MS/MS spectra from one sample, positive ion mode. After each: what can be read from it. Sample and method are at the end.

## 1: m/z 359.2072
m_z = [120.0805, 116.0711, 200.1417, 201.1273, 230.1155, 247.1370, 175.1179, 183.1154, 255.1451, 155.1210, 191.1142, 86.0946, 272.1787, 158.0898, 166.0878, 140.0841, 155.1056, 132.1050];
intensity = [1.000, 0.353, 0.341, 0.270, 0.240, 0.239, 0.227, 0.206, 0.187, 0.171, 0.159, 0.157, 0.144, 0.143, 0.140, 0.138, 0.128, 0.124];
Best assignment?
Small ions: 120.0805 C8H10N+, 116.0711 C5H10NO2+. Often a marker: 120.0805 (phenylalanine immonium); isomers are possible. Retention time: 202 s.

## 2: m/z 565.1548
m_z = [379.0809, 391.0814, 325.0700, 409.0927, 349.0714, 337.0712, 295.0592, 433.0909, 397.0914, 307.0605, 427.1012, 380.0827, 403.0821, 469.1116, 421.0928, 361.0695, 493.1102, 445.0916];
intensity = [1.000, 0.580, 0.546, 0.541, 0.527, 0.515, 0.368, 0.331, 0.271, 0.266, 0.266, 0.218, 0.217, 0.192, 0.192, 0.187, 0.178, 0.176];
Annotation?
The ion is C26H29O14+. Retention time: 200 s.

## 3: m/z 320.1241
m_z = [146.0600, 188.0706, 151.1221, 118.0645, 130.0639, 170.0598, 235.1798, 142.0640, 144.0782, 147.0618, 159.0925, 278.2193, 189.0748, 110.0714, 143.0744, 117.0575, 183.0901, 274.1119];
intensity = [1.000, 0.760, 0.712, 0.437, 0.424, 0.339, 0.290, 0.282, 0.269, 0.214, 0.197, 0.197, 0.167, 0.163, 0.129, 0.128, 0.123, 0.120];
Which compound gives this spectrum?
C15H18N3O5+; most likely C15H17N3O5 as [M+H]+. No structure assigned. Retention time: 177 s.
Fragment ions: m/z 188.0706 C11H10NO2+; m/z 170.0598 C11H8NO+; m/z 159.0925 C10H11N2+; m/z 151.1221 C9H15N2+; m/z 146.0600 C9H8NO+; m/z 118.0645 C8H8N+; m/z 117.0575 C8H7N+•; m/z 110.0714 C5H8N3+
Candidates for C15H17N3O5 [M+H]+, with the chance of each: NC(CC(=O)NC(Cc1c[nH]c2ccccc12)C(=O)O)C(=O)O (19%); O=C(CCC(=O)NC(Cc1c[nH]c2ccccc12)C(=O)O)NO (19%); aspartyltryptophan, NC(CC(=O)O)C(=O)NC(Cc1c[nH]c2ccccc12)C(=O)O (9%); CC(NC(=O)NC(Cc1c[nH]c2ccccc12)C(=O)O)C(=O)O (4%); Tryptophyl-Aspartate, NC(Cc1c[nH]c2ccccc12)C(=O)NC(CC(=O)O)C(=O)O (4%); other (45%)

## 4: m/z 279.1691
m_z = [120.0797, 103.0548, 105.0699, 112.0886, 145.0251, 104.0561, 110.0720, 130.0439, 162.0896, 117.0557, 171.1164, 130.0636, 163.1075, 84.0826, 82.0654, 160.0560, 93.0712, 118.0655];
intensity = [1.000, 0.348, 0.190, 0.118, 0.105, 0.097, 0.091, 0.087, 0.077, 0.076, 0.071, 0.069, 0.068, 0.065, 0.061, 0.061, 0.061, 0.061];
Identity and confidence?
The ion is C15H23N2O3+. A better scan would help confirm this. Retention time: 195 s.

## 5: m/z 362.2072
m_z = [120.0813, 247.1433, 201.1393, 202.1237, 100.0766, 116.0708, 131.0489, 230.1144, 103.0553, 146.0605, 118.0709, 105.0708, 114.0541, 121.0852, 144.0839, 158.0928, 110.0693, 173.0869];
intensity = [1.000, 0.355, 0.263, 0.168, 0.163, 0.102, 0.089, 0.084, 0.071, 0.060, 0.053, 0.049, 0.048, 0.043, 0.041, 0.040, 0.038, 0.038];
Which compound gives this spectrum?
Tentatively Val-Phe-Pro, CC(C)C(N)C(=O)NC(Cc1ccccc1)C(=O)N1CCCC1C(=O)O or a related isomer (C19H27N3O4, [M+H]+). Retention time: 204 s.
Fragment ions: m/z 247.1433 C14H19N2O2+; m/z 230.1144 C9H16N3O4+; m/z 202.1237 C13H16NO+; m/z 201.1393 C13H17N2+; m/z 146.0605 C9H8NO+; m/z 131.0489 C9H7O+; m/z 120.0813 C8H10N+; m/z 116.0708 C5H10NO2+; m/z 114.0541 C5H8NO2+; m/z 105.0708 C8H9+; m/z 100.0766 C5H10NO+
Candidates for C19H27N3O4 [M+H]+, with the chance of each: Val-Phe-Pro, CC(C)C(N)C(=O)NC(Cc1ccccc1)C(=O)N1CCCC1C(=O)O (7%); Phe-Val-Pro, CC(C)C(NC(=O)C(N)Cc1ccccc1)C(=O)N1CCCC1C(=O)O (5%); other (88%)

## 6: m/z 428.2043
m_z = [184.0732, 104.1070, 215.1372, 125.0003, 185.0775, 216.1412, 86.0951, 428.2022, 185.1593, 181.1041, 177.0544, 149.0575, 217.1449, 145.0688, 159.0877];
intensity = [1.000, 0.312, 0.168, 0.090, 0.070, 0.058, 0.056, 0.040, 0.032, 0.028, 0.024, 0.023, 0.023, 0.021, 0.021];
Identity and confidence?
Probably LPC 9:1;O2, C17H34NO9P, as [M+H]+. Retention time: 200 s.
Fragment ions: m/z 428.2022 precursor; m/z 184.0732 C5H15NO4P+; m/z 125.0003 C2H6O4P+; m/z 104.1070 C5H14NO+

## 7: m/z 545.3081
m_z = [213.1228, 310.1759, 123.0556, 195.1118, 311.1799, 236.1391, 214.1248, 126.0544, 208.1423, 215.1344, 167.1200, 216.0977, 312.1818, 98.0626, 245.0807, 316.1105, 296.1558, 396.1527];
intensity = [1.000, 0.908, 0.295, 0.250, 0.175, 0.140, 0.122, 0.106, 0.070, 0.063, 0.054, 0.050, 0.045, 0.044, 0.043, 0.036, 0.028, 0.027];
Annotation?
C27H41N6O6+; most likely C27H40N6O6 as [M+H]+. No structure assigned. Retention time: 193 s.
Fragment ions: m/z 310.1759 C15H24N3O4+; m/z 245.0807 C14H13O4+; m/z 236.1391 C12H18N3O2+; m/z 216.0977 C8H14N3O4+; m/z 213.1228 C10H17N2O3+; m/z 195.1118 C8H13N5O+•; m/z 126.0544 C6H8NO2+; m/z 123.0556 C6H7N2O+

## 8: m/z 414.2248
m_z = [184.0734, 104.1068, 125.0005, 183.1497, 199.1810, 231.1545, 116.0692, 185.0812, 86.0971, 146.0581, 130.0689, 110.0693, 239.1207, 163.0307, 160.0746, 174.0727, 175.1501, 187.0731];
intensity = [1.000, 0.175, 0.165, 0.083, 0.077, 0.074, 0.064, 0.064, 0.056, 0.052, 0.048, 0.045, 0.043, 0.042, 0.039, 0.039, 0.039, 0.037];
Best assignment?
A weak lead: LPC 9:0;O, C17H36NO8P, [M+H]+. Retention time: 202 s.
Fragment ions: m/z 185.0812 C9H13O4+; m/z 184.0734 C5H15NO4P+; m/z 125.0005 C2H6O4P+; m/z 104.1068 C5H14NO+; m/z 86.0971 C5H12N+

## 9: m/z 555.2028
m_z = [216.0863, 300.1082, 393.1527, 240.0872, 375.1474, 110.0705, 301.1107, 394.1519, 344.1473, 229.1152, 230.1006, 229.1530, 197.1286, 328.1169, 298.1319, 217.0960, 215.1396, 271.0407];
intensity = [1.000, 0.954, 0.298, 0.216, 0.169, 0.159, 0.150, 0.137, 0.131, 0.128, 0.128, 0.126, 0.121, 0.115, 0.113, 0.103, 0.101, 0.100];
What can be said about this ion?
Unknown. Retention time: 183 s.

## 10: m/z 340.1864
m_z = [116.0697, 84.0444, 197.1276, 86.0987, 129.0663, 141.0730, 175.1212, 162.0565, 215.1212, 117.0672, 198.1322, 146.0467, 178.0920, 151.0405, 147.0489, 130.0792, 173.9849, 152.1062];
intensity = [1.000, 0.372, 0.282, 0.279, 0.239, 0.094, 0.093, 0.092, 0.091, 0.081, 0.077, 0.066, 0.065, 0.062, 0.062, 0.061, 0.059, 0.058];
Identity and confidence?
C16H26N3O5+; most likely C16H25N3O5 as [M+H]+. No structure assigned. Retention time: 204 s.
Fragment ions: m/z 197.1276 C10H17N2O2+; m/z 152.1062 C9H14NO+; m/z 129.0663 C5H9N2O2+; m/z 116.0697 C5H10NO2+; m/z 84.0444 C4H6NO+
Candidates for C16H25N3O5 [M+H]+, with the chance of each: CC(C)CC(NC(=O)C1CCC(=O)N1)C(=O)N1CCCC1C(=O)O (21%); CCC(C)C(NC(=O)C1CCC(=O)N1)C(=O)N1CCCC1C(=O)O (18%); CCCCC(NC(=O)C1CCC(=O)N1)C(=O)N1CCCC1C(=O)O (3%); other (58%)

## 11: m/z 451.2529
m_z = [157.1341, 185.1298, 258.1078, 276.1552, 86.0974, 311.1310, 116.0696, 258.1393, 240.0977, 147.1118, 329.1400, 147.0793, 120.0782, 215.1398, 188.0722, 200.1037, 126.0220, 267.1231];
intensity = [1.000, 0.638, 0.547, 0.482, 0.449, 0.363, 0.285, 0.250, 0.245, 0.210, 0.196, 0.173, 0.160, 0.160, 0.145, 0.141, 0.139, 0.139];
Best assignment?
Small ions: 157.1341 C8H17N2O+. Retention time: 191 s.

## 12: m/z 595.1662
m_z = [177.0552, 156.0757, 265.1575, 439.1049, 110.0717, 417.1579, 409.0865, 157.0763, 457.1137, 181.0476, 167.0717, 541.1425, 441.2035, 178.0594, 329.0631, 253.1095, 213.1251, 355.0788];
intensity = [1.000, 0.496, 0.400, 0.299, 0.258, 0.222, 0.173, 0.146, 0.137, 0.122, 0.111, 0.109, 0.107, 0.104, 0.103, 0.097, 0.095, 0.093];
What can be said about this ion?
Small ions: 110.0717 C5H8N3+. Often a marker: 110.0717 (histidine immonium); isomers are possible. Retention time: 205 s.

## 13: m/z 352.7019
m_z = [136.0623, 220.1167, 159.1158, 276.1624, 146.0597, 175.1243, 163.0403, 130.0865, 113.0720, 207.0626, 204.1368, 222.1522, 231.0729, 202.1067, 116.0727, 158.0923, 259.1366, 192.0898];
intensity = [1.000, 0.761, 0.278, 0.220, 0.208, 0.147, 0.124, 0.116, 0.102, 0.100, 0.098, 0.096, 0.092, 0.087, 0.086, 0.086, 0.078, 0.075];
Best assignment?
Small ions: 130.0865 C6H12NO2+. Retention time: 175 s.

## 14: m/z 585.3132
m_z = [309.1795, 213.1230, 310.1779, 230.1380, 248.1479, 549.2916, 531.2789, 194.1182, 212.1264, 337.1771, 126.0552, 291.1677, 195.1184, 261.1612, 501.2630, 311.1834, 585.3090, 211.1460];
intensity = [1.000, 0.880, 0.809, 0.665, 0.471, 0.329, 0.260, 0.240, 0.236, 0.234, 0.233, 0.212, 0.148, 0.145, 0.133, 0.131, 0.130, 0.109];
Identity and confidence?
C27H45N4O10+; most likely C27H44N4O10 as [M+H]+. No structure assigned. Retention time: 171 s.
Fragment ions: m/z 585.3090 precursor; m/z 549.2916 C27H41N4O8+; m/z 531.2789 C24H41N3O10+•; m/z 337.1771 C17H25N2O5+; m/z 230.1380 C11H20NO4+; m/z 213.1230 C10H17N2O3+; m/z 212.1264 C9H16N4O2+•; m/z 194.1182 C11H16NO2+; m/z 126.0552 C6H8NO2+
Candidates for C27H44N4O10 [M+H]+, with the chance of each: CC(C)CC(NCC(=O)C(O)C(O)C(O)CO)C(=O)N1CCCC1C(=O)N1CCCC1C(=O)N1CCCC1C(=O)O (in silico) (11%); CCC(C)C(NCC(=O)C(O)C(O)C(O)CO)C(=O)N1CCCC1C(=O)N1CCCC1C(=O)N1CCCC1C(=O)O (in silico) (3%); other (86%)

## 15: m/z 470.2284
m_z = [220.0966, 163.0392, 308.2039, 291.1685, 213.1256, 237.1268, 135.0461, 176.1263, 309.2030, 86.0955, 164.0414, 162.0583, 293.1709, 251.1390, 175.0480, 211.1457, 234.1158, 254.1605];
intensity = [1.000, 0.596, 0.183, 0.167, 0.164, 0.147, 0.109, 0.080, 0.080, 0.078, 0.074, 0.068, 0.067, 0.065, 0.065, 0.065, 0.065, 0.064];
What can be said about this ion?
[M+H]+ of C25H31N3O6; best candidate, uncertain: Di-caffeoyl-spermidine, O=C(C=Cc1ccc(O)c(O)c1)NCCCCNCCCNC(=O)C=Cc1ccc(O)c(O)c1. Retention time: 206 s.
Fragment ions: m/z 293.1709 C12H25N2O6+; m/z 254.1605 C10H24NO6+; m/z 251.1390 C13H19N2O3+; m/z 237.1268 C17H17O+; m/z 220.0966 C12H14NO3+; m/z 213.1256 C13H15N3+•; m/z 163.0392 C9H7O3+; m/z 86.0955 C5H12N+
Candidates for C25H31N3O6 [M+H]+, with the chance of each: Di-caffeoyl-spermidine, O=C(C=Cc1ccc(O)c(O)c1)NCCCCNCCCNC(=O)C=Cc1ccc(O)c(O)c1 (55%); NCCCN(CCCCNC(=O)C=Cc1ccc(O)c(O)c1)C(=O)C=Cc1ccc(O)c(O)c1 (8%); NCCCCN(CCCNC(=O)C=Cc1ccc(O)c(O)c1)C(=O)C=Cc1ccc(O)c(O)c1 (5%); COc1cc(C=CC(=O)NCCCNCCCNC(=O)C=Cc2ccc(O)c(O)c2)ccc1O (in silico) (3%); CN(CCCNC(=O)C=Cc1ccc(O)c(O)c1)CCCNC(=O)C=Cc1ccc(O)c(O)c1 (in silico) (3%); other (26%)

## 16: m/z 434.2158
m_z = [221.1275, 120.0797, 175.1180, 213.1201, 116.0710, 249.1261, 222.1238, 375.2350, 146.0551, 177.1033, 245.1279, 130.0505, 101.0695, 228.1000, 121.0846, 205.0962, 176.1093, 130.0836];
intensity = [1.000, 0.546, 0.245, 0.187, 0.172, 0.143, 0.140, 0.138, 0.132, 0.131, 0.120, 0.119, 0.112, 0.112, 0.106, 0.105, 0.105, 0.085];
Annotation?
Small ions: 130.0505 C5H8NO3+, 116.0710 C5H10NO2+. Retention time: 192 s.

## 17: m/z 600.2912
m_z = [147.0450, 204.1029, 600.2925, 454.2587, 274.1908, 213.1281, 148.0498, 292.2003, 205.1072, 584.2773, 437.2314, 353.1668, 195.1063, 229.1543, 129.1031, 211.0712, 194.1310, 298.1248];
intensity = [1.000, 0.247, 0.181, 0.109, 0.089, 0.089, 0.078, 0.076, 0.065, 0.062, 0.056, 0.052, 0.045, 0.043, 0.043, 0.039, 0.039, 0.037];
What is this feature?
Tentative composition C31H42N3O9+. Retention time: 198 s.
Fragment ions: m/z 600.2925 precursor; m/z 454.2587 C27H36NO5+; m/z 437.2314 C27H33O5+; m/z 274.1908 C16H24N3O+; m/z 229.1543 C11H21N2O3+; m/z 213.1281 C15H17O+; m/z 204.1029 C12H14NO2+; m/z 147.0450 C9H7O2+; m/z 129.1031 C6H13N2O+

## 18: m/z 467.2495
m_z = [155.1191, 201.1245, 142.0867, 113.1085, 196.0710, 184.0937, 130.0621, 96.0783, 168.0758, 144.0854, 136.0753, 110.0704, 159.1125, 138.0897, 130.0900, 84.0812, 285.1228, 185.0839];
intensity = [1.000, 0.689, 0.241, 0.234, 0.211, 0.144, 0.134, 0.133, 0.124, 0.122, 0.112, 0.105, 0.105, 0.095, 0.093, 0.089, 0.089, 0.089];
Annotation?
Small ions: 159.1125 C7H15N2O2+, 142.0867 C7H12NO2+, 136.0753 C8H10NO+, 84.0812 C5H10N+. Retention time: 181 s.

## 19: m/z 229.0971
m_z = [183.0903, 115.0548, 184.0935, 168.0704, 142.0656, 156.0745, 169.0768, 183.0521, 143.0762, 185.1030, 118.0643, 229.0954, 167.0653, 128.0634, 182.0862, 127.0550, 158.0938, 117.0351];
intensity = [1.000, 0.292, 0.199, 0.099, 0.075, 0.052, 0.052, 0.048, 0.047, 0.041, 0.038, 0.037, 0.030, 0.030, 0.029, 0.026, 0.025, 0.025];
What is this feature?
The ion is C13H13N2O2+. A better scan would help confirm this. Retention time: 188 s.

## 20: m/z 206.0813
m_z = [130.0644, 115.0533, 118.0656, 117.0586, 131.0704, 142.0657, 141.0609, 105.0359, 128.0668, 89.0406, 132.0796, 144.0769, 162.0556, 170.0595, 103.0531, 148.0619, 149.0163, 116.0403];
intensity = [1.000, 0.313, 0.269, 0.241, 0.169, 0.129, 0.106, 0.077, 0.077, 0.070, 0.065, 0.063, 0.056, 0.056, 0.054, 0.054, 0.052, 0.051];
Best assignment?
[M+H]+ of C11H11NO3, probably Indolelactic acid, O=C(O)C(O)Cc1c[nH]c2ccccc12. A better scan would help confirm this. Retention time: 197 s.
Fragment ions: m/z 170.0595 C11H8NO+; m/z 162.0556 C9H8NO2+; m/z 142.0657 C10H8N+; m/z 130.0644 C9H8N+ indolylmethyl (quinolinium); m/z 118.0656 C8H8N+ (piece *c1c[nH]c2ccccc12); m/z 115.0533 C9H7+
Candidates for C11H11NO3 [M+H]+, with the chance of each: Indolelactic acid, O=C(O)C(O)Cc1c[nH]c2ccccc12 (84%); other (16%)

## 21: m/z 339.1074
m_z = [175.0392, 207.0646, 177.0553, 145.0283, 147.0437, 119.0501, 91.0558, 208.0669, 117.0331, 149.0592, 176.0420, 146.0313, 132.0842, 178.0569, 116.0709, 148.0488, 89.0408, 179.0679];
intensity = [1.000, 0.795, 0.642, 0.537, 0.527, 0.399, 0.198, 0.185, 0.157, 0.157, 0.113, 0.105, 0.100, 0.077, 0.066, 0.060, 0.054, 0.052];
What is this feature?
C16H19O8+; most likely C16H18O8 as [M+H]+. No structure assigned. Retention time: 197 s.
Fragment ions: m/z 207.0646 C11H11O4+; m/z 177.0553 C10H9O3+; m/z 175.0392 C10H7O3+; m/z 149.0592 C9H9O2+; m/z 147.0437 C9H7O2+; m/z 145.0283 C9H5O2+; m/z 119.0501 C8H7O+; m/z 117.0331 C8H5O+
Candidates for C16H18O8 [M+H]+, with the chance of each: COc1cc(C=CC(=O)OCC2OC(=O)CC2O)cc(OC)c1O (in silico) (18%); other (82%)

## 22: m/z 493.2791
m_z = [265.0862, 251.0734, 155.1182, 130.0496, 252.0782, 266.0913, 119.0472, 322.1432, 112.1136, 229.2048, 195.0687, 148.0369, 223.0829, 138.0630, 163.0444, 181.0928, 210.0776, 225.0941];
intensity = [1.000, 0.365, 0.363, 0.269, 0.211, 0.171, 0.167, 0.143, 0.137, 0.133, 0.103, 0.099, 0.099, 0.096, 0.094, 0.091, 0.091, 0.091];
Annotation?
Tentatively O=C1C2c3cc(ccc3OC2c2ccc(O)cc2)C2CC(O)=NCCCN1CCCCNCCCN2 or a related isomer (C28H36N4O4, [M+H]+). A better scan would help confirm this. Retention time: 199 s.
Fragment ions: m/z 322.1432 C20H20NO3+; m/z 265.0862 C17H13O3+; m/z 252.0782 C16H12O3+•; m/z 223.0829 C9H11N4O3+; m/z 195.0687 C13H9NO+•; m/z 181.0928 C4H13N4O4+; m/z 155.1182 C8H15N2O+; m/z 130.0496 C5H8NO3+; m/z 119.0472 C6H5N3+•
Candidates for C28H36N4O4 [M+H]+, with the chance of each: O=C1C2c3cc(ccc3OC2c2ccc(O)cc2)C2CC(O)=NCCCN1CCCCNCCCN2 (30%); O=C1CC2NCCCCNCCCN(CCCN1)C(=O)C1c3cc2ccc3OC1c1ccc(O)cc1 (7%); O=C1CC2NCCCNCCCCN(CCCN1)C(=O)C=Cc1ccc(O)c(c1)Oc1ccc2cc1 (6%); O=C1CC2NCCCNCCCCN(CCCN1)C(=O)C1c3c(cccc32)OC1c1ccc(O)cc1 (5%); other (52%)

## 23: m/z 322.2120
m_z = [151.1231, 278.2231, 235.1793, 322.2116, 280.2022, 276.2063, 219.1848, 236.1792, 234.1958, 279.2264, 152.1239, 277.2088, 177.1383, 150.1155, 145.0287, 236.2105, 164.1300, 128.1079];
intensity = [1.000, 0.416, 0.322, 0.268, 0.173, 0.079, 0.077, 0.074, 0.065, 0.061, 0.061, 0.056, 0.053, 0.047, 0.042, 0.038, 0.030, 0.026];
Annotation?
Precursor loses C2H2O to 280.2022, CO2 to 278.2231. Small ions: 151.1231 C9H15N2+. Retention time: 170 s.

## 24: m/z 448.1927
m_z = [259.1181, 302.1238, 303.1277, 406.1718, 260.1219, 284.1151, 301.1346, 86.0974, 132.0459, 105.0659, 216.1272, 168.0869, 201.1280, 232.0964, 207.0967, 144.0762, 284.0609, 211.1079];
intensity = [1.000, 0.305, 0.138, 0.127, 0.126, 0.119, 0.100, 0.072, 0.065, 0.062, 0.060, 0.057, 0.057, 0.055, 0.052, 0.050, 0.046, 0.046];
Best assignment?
[M+H]+ of C19H25N7O6; best candidate, uncertain: NC1=NC2NCC(CNc3ccc(C(=O)NC(CCC(=O)O)C(=O)O)cc3)NC2C(=O)N1. Likely class: Carboxylic acids and derivatives. Retention time: 174 s.
Fragment ions: m/z 406.1718 C18H24N5O6+; m/z 302.1238 C14H16N5O3+; m/z 284.1151 C14H14N5O2+; m/z 232.0964 C13H14NO3+; m/z 211.1079 C10H15N2O3+; m/z 207.0967 C7H15N2O5+; m/z 201.1280 C14H17O+; m/z 168.0869 C5H14NO5+; m/z 144.0762 C5H10N3O2+; m/z 105.0659 C3H9N2O2+; m/z 86.0974 C5H12N+
Candidates for C19H25N7O6 [M+H]+, with the chance of each: NC1=NC2NCC(CNc3ccc(C(=O)NC(CCC(=O)O)C(=O)O)cc3)NC2C(=O)N1 (55%); other (45%)

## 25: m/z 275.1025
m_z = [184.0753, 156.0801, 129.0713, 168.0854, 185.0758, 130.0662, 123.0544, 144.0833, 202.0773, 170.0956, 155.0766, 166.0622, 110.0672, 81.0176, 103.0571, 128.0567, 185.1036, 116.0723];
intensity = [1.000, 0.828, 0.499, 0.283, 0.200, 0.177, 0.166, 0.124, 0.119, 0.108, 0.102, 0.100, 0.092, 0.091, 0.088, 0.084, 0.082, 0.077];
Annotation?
Unassigned. Retention time: 194 s.

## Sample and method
Organism: Mus musculus
MS platform: maXis
Preparation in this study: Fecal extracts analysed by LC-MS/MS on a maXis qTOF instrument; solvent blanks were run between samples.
Sample metadata: treatment: antibiotics (ampicillin, vancomycin, neomycin, metronidazole) and bile acid gavage; method: maXis qTOF, LC-MS/MS; material: feces
Title: Antibiotic Mice Gavage Fecal Longitudinal Study
Keywords: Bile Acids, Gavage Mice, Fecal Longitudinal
